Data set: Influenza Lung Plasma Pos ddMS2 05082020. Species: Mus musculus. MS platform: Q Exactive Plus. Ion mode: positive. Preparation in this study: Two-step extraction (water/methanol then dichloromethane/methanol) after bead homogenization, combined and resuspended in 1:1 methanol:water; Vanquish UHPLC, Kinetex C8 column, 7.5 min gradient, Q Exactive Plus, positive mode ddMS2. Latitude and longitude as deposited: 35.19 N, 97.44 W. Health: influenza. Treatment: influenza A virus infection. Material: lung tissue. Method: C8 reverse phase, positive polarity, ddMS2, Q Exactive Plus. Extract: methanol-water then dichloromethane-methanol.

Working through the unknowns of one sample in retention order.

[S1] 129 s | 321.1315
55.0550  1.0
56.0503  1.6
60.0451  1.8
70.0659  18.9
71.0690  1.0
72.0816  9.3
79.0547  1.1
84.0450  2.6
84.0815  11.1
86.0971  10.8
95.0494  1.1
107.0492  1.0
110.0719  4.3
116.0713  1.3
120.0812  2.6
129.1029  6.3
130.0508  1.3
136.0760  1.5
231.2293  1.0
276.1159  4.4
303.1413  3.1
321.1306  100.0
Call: By mass alone: 86.0971 C5H12N+, 84.0815 C5H10N+, 70.0659 C4H8N+. Often a marker: 86.0971 (leucine or isoleucine immonium), 84.0815 (lysine or pipecolate immonium), 70.0659 (proline immonium); isomers are possible. No confident formula. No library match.

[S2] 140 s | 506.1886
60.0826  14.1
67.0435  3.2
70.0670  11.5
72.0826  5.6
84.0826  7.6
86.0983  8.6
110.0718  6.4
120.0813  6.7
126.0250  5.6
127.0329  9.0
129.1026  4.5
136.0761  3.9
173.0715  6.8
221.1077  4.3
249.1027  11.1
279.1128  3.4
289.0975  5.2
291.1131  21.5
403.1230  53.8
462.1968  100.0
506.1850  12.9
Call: By mass alone: 120.0813 C8H10N+, 110.0718 C5H8N3+. No confident formula. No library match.

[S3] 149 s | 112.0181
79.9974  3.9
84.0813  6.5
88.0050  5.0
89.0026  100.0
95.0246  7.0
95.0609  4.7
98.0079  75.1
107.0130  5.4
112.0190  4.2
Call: No confident formula. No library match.

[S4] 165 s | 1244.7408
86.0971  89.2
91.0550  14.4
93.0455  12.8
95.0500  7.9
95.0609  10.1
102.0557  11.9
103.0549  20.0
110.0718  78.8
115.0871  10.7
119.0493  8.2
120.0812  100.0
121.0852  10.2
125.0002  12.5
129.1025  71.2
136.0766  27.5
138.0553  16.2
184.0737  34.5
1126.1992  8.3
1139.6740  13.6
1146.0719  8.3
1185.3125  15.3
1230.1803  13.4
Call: By mass alone: 120.0812 C8H10N+, 110.0718 C5H8N3+, 86.0971 C5H12N+. Often a marker: 120.0812 (phenylalanine immonium), 110.0718 (histidine immonium); isomers are possible. No confident formula. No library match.

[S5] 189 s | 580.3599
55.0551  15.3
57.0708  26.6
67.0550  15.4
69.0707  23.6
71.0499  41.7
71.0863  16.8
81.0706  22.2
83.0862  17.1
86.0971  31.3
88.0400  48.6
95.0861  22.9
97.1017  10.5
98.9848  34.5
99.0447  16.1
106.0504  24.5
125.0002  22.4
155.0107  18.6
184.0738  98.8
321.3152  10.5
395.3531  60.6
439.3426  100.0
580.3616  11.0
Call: Precursor loses C2H8NO4P to 439.3426. Ion formula probably C28H55NO9P+. Likely class: Glycerophospholipids.

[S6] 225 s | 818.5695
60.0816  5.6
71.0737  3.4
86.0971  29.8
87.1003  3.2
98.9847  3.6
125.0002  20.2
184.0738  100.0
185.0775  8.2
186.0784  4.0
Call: Ion formula probably C45H82NNaO8P+. Likely class: Glycerophospholipids. This ion alone may not settle the call.

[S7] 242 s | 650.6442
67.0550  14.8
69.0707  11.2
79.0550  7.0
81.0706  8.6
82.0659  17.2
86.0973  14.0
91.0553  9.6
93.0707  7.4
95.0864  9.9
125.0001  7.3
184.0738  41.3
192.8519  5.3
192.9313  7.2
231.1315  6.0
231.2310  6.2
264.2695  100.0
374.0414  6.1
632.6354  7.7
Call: By mass alone: 86.0973 C5H12N+, 82.0659 C5H8N+, 67.0550 C5H7+. No confident formula. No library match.

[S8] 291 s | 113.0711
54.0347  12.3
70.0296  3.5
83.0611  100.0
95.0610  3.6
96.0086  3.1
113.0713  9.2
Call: Precursor loses CH2O to 83.0611. Likely formula C5H8N2O ([M+H]+, ion C5H9N2O+).
